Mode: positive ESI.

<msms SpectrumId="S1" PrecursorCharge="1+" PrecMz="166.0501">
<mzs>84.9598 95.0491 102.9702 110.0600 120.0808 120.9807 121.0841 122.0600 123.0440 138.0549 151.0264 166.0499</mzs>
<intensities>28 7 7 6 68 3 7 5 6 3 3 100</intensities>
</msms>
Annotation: Ion formula probably C8H8NO3+. A better scan would help confirm this. Retention time: 0.6 min.

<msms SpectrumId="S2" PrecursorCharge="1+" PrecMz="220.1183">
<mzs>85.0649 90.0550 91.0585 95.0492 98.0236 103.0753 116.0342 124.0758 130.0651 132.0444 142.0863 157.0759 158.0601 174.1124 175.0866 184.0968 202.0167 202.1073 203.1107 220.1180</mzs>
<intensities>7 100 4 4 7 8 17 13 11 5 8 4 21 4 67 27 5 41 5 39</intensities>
<annotation>"C5H9O+ loss of C4H9NO4" "C3H8NO2+ loss of C6H10O3" "" "C6H7O+ loss of C3H11NO4" "C4H4NO2+ loss of C5H14O3" "C5H11O2+ (*C(O)C(C)(C)CO)" "C4H6NO3+ (*C(=O)NCCC(=O)O)" "C7H10NO+ loss of C2H8O4" "C9H8N+ loss of H10O5" "C8H6NO+ loss of CH12O4" "C7H12NO2+ loss of C2H6O3" "" "" "C8H16NO3+ loss of CH2O2" "" "C9H14NO3+ loss of 2 H2O" "" "C9H16NO4+ loss of H2O" "" "precursor"</annotation>
</msms>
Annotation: [M+H]+ of C9H17NO5, probably pantothenic acid, CC(C)(CO)C(O)C(=O)NCCC(=O)O. Estimated probability 0.88. Retention time: 0.6 min.
Chance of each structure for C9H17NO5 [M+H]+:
  pantothenic acid, CC(C)(CO)C(O)C(=O)NCCC(=O)O 88%
  something else 12%

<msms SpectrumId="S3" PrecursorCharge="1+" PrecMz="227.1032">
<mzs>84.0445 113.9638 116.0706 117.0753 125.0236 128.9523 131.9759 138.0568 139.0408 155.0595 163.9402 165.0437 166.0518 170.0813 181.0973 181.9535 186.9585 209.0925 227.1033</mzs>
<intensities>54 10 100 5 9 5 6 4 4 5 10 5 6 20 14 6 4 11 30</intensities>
<annotation>"C4H6NO+ loss of C6H9NO3" "" "C5H10NO2+ loss of C5H5NO2" "" "C6H5O3+ loss of C4H10N2O" "" "" "" "" "" "" "" "" "C8H12NO3+ loss of C2H3NO" "C9H13N2O2+ loss of CH2O2" "" "" "C10H13N2O3+ loss of H2O" "precursor"</annotation>
</msms>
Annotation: [M+H]+ of C10H14N2O4; a weak lead is PyroGlu-Pro, O=C1CCC(C(=O)N2CCCC2C(=O)O)N1 or something close to it. Likely class: Carboxylic acids and derivatives. Estimated probability 0.60. Retention time: 0.6 min.
Chance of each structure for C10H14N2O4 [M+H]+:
  PyroGlu-Pro, O=C1CCC(C(=O)N2CCCC2C(=O)O)N1 20%
  CC1=NC(C(=O)N2CCCC2C(=O)O)CO1 5%
  something else 75%

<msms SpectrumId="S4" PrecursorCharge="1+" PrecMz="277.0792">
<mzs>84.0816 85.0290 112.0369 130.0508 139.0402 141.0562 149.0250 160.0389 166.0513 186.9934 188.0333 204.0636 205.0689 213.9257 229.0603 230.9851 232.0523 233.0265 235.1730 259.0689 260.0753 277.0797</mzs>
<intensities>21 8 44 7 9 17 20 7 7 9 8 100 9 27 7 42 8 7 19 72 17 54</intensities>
<annotation>"C5H10N+ loss of C6H4NNaO5" "C4H5O2+ loss of C7H9N2NaO3" "C3H7NNaO2+ loss of C8H7NO3" "C5H8NO3+ loss of C6H6NNaO2" "" "" "" "C9H6NO2+ loss of C2H8NNaO3" "" "" "" "C9H11NNaO3+ loss of C2H3NO2" "" "" "" "" "" "" "" "C11H12N2NaO4+ loss of H2O" "" "precursor"</annotation>
</msms>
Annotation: Ion formula probably C11H14N2NaO5+. Another ion of the same compound would help confirm this. Estimated probability 0.52. Retention time: 0.6 min.

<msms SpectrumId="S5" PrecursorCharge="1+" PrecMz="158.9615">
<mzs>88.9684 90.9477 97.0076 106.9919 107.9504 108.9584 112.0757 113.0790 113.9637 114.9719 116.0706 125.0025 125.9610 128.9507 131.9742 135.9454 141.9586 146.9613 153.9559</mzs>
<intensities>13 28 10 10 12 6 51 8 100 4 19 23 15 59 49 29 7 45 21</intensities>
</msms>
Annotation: Reads as inorganic or metal-containing ion. Estimated probability 0.80. Retention time: 0.6 min.

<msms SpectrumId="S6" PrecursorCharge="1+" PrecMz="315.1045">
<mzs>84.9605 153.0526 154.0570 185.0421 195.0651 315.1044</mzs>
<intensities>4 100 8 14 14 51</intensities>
<annotation>"" "C6H10NaO3+ loss of C6H10O5" "" "C6H10NaO5+ loss of C6H10O3" "C10H11O4+ loss of C2H9NaO4" "precursor"</annotation>
</msms>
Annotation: Likely formula C12H20O8 ([M+Na]+, ion C12H20NaO8+). A better scan would help confirm this. Estimated probability 0.71. Retention time: 0.6 min.

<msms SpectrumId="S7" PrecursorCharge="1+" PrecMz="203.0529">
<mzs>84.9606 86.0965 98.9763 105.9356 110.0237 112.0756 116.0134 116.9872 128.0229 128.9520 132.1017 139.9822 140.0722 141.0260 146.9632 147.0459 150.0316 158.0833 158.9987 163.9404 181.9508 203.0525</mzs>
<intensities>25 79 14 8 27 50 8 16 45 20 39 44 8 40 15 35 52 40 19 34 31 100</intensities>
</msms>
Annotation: Small ions: 110.0237 C5H4NO2+. Retention time: 0.6 min.

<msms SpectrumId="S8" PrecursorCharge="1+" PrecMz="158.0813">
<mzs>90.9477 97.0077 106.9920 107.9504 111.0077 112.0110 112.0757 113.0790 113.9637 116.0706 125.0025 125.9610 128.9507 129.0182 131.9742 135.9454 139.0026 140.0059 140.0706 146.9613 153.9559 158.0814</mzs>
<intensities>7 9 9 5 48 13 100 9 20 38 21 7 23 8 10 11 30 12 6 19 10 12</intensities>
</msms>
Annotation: [M+H]+ of C7H11NO3; a weak lead is N-acetylproline, CC(=O)N1CCCC1C(=O)O or something close to it. Some main peaks are unassigned, so the spectrum may be mixed. Retention time: 0.6 min.

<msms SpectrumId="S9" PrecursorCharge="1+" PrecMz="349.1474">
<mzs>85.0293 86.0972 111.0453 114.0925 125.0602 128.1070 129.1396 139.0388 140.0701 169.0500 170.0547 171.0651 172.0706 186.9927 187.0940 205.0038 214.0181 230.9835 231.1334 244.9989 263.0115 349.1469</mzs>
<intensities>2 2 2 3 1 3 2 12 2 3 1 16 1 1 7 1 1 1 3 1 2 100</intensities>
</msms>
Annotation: Precursor loses C6H10O5 to 187.0940. Small ions: 129.1396 C7H17N2+, 125.0602 C7H9O2+, 86.0972 C5H12N+. Retention time: 0.6 min.

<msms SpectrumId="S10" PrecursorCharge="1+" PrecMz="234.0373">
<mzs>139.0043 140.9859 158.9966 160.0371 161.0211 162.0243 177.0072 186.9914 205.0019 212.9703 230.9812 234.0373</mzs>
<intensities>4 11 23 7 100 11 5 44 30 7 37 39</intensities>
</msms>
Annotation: The ion is C9H9NNaO5+. Another ion of the same compound would help confirm this. Retention time: 0.6 min.

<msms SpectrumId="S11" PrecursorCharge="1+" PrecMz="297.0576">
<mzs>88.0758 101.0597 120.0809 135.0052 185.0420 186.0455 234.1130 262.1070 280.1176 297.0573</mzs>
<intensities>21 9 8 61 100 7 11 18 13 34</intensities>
<annotation>"" "C5H9O2+ loss of C6H5NaO6" "" "C5H4NaO3+ loss of C6H10O5" "C6H10NaO5+ loss of C5H4O3" "" "" "" "" "precursor"</annotation>
</msms>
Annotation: Likely formula C11H14O8 ([M+Na]+, ion C11H14NaO8+). A better scan would help confirm this. Estimated probability 0.84. Retention time: 0.5 min.
Chance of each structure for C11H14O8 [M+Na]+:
  Erigeroside, O=c1ccocc1OC1OC(CO)C(O)C(O)C1O 12%
  O=C(OC1OC(CO)C(O)C(O)C1O)c1ccco1 (in silico) 5%
  something else 83%

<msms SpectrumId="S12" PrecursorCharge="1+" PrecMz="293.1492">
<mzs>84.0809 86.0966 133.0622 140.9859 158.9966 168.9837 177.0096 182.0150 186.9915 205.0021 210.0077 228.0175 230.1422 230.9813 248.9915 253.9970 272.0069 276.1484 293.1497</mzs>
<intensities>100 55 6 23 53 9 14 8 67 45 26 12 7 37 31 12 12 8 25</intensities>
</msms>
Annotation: Small ions: 86.0966 C5H12N+, 84.0809 C5H10N+. Often a marker: 86.0966 (leucine or isoleucine immonium), 84.0809 (lysine or pipecolate immonium); isomers are possible. Retention time: 0.6 min.

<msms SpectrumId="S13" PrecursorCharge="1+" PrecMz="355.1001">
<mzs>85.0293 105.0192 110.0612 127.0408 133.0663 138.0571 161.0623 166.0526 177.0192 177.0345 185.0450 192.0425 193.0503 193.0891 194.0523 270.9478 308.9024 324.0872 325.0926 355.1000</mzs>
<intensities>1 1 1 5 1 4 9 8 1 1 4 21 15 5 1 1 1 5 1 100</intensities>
<annotation>"C4H5O2+" "C3H5O4+" "" "" "" "" "" "" "C9H5O4+ loss of C5H15NaO5" "" "C8H9O5+ loss of C6H11NaO4" "C10H8O4+•" "C10H9O4+ loss of C4H11NaO5" "" "" "" "" "" "" "precursor"</annotation>
</msms>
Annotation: [M+Na]+ of C14H20O9; a weak lead is Leonuriside A, COc1cc(O)cc(OC)c1OC1OC(CO)C(O)C(O)C1O or something close to it. Estimated probability 0.52. Retention time: 0.6 min.
Chance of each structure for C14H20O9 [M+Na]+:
  Leonuriside A, COc1cc(O)cc(OC)c1OC1OC(CO)C(O)C(O)C1O 18%
  Koaburaside, COc1cc(OC2OC(CO)C(O)C(O)C2O)cc(OC)c1O 8%
  something else 74%

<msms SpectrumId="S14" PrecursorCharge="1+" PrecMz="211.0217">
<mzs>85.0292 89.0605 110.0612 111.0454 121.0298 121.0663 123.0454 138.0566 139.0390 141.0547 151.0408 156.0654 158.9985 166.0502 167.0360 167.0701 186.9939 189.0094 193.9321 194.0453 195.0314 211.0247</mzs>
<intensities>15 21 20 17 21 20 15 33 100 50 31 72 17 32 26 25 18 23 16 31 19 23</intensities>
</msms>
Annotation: The ion is C7H8NaO6+. Another ion of the same compound would help confirm this. Some main peaks are unassigned, so the spectrum may be mixed. Retention time: 0.6 min.

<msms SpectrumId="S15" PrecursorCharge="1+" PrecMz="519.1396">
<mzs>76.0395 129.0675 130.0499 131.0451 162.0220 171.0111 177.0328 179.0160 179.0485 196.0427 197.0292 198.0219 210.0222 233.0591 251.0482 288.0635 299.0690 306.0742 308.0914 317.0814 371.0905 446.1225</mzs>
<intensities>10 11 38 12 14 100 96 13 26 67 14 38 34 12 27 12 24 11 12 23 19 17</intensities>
<annotation>"C2H6NO2+" "" "C5H8NO3+" "C4H7N2O3+" "C5H8NO3S+" "C7H7O3S+" "" "C9H7O2S+" "" "C9H10NO2S+" "C5H9O8+" "C8H8NO3S+" "C9H8NO3S+" "" "" "" "C12H15N2O5S+" "" "" "" "C15H19N2O7S+ loss of C4H8N2O4" "C17H24N3O9S+ loss of C2H3NO2"</annotation>
</msms>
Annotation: Likely formula C19H26N4O11S ([M+H]+, ion C19H27N4O11S+). Estimated probability 0.81. Retention time: 0.6 min.

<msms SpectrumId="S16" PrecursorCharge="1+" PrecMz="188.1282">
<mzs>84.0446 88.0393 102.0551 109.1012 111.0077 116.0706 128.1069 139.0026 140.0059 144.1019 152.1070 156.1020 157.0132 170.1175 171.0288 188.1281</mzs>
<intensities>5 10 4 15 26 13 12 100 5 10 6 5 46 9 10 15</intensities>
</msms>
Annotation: Ion formula probably C9H18NO3+. Some main peaks are unassigned, so the spectrum may be mixed. Retention time: 0.6 min.

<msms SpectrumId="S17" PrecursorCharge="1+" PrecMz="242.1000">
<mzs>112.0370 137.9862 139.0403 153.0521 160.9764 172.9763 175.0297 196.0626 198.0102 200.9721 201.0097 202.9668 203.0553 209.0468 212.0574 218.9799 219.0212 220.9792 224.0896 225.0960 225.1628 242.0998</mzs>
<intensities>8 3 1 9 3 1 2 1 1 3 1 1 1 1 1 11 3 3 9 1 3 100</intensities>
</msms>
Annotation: The ion is C9H17NNaO5+. Retention time: 0.6 min.

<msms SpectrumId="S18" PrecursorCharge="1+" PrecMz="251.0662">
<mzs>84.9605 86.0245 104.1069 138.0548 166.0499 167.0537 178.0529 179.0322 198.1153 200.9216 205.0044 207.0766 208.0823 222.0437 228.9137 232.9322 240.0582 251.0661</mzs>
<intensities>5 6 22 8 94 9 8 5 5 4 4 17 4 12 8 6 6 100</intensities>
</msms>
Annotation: Precursor loses CO2 to 207.0766. Small ions: 86.0245 C3H4NO2+. Candidate ion formulas, none certain: C11H11N2O5+, score 0.25. Retention time: 0.6 min.

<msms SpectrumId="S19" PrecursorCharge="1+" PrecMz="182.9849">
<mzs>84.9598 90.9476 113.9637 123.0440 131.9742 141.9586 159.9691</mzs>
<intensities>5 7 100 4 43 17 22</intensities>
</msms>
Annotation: Reads as inorganic or metal-containing ion. Estimated probability 0.80. Retention time: 0.5 min.

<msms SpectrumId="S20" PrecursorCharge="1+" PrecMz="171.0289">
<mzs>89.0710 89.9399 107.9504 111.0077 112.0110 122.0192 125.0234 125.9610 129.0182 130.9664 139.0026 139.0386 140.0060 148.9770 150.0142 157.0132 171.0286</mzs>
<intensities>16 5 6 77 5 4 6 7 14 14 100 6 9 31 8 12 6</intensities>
<annotation>"" "" "" "C5H3O3+ loss of C2H4O2" "" "" "C6H5O3+ loss of CH2O2" "" "C5H5O4+ loss of C2H2O" "" "" "" "" "" "" "C6H5O5+ loss of CH2" "precursor"</annotation>
</msms>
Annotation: Likely formula C7H6O5 ([M+H]+, ion C7H7O5+). Estimated probability 0.83. Retention time: 0.6 min.
Chance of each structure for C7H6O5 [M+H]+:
  methyl 2-(2,5-dioxofuran-3-yl)acetate, COC(=O)CC1=CC(=O)OC1=O 35%
  something else 65%

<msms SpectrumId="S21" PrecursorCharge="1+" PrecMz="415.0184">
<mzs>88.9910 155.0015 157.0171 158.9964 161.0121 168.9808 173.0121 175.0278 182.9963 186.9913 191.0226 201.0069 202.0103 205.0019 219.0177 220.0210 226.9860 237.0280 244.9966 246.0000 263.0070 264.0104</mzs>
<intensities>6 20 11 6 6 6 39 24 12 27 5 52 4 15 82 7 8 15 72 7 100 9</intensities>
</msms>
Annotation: Reads as metal adduct ion. Estimated probability 0.69. Retention time: 0.7 min.

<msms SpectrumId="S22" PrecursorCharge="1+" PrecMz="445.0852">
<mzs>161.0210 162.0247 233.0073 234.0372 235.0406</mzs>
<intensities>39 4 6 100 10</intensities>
<annotation>"C7H6NaO3+" "" "" "C9H9NNaO5+" ""</annotation>
</msms>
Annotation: Ion formula probably C18H18N2NaO10+. Estimated probability 0.89. Retention time: 0.7 min.

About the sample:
Sample origin: Zea mays with Bacillus subtilis
Instrument: Q-Exactive
Preparation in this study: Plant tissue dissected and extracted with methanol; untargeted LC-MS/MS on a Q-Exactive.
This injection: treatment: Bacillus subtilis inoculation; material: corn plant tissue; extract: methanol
Study: Corn-Bacillus Interaction V
